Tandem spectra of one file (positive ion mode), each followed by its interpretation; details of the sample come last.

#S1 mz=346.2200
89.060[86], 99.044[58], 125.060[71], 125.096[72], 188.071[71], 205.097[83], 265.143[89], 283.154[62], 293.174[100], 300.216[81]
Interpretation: Losses from the precursor: CH2O2 to 300.216. Best ion formula, uncertain: C17H32NO6+. This scan alone may not settle the call. (p = 0.80). Retention 2.1 min.

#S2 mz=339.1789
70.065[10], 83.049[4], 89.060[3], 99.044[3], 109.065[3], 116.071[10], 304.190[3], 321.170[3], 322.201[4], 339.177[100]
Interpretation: Losses from the precursor: H2O to 321.170. By mass alone: 116.071 C5H10NO2+, 89.060 C4H9O2+, 70.065 C4H8N+. Possible markers: 89.060 (polyethylene glycol unit), 70.065 (proline immonium). Formula: undetermined. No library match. Retention 2.1 min.

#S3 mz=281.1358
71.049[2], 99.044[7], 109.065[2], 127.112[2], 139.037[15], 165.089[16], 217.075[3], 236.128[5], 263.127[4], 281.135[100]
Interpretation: Losses from the precursor: H2O to 263.127. Peaks explained: 263.127 C13H20NaO4+, 165.089 C8H14NaO2+, 139.037 C5H8NaO3+, 99.044 C5H7O2+. C13H22NaO5+; most likely C13H22O5 as [M+Na]+. No structure assigned. (p = 0.79). Retention 2.1 min.

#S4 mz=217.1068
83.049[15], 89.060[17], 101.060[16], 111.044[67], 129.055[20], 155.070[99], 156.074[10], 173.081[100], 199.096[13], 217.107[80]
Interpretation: Losses from the precursor: H2O to 199.096. Assigned ions: 173.081 C8H13O4+, 155.070 C8H11O3+, 111.044 C6H7O2+. [M+H]+ of C10H16O5; best candidate, uncertain: Lactone G (AA-DEG), O=C1CCCCC(=O)OCCOCCO1. (p = 0.62). Retention 2.1 min.
Chance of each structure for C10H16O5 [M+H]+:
  Lactone G (AA-DEG), O=C1CCCCC(=O)OCCOCCO1 62%
  none of these 38%

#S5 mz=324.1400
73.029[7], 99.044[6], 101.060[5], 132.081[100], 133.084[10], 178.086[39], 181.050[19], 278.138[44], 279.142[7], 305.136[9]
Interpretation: Best ion formula, uncertain: C14H23NNaO6+. This ion alone may not settle the call. (p = 0.83). Retention 2.1 min.

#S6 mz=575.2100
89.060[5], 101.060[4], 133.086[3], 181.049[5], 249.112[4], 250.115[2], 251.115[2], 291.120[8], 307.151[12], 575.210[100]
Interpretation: Fragment formulas: 291.120 C14H20NaO5+, 181.049 C9H9O4+, 89.060 C4H9O2+. Tentatively Lyoniside, COc1cc(C2c3c(cc(OC)c(O)c3OC)CC(CO)C2COC2OCC(O)C(O)C2O)cc(OC)c1O or a related isomer (C27H36O12, [M+Na]+). (p = 0.56). Retention 2.1 min.
Chance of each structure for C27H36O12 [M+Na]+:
  Lyoniside, COc1cc(C2c3c(cc(OC)c(O)c3OC)CC(CO)C2COC2OCC(O)C(O)C2O)cc(OC)c1O 18%
  COc1cc(C2c3c(cc(OC)c(OC4OCC(O)C(O)C4O)c3OC)CC(CO)C2CO)cc(OC)c1O 5%
  none of these 77%

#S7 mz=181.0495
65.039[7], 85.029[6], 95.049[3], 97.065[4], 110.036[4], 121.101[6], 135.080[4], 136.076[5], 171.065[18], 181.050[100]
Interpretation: Losses from the precursor: C3H2O3 to 95.049. Assigned ions: 97.065 C6H9O+, 85.029 C4H5O2+, 65.039 C5H5+. Ion formula C9H9O4+; adduct and structure open. Possibly formed in the source. (p = 1.00). Retention 2.1 min.

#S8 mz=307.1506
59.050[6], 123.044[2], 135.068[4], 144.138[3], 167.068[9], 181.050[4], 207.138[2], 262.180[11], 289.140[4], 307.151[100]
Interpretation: Losses from the precursor: H2O to 289.140. Peaks explained: 289.140 C15H22NaO4+, 207.138 C13H19O2+, 181.050 C9H9O4+, 167.068 C7H12NaO3+, 123.044 C7H7O2+, 59.050 C3H7O+. C15H24NaO5+; most likely C15H24O5 as [M+Na]+. No structure assigned. (p = 0.90). Retention 2.1 min.

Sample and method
Organism: Homo sapiens
MS platform: Q Exactive
Sample: method: C18 reverse phase, positive ESI, Q Exactive; time: day 2; extract: ethanol-water (9:1)
Tags: SEED, untargeted metabolomics, fecal
Repository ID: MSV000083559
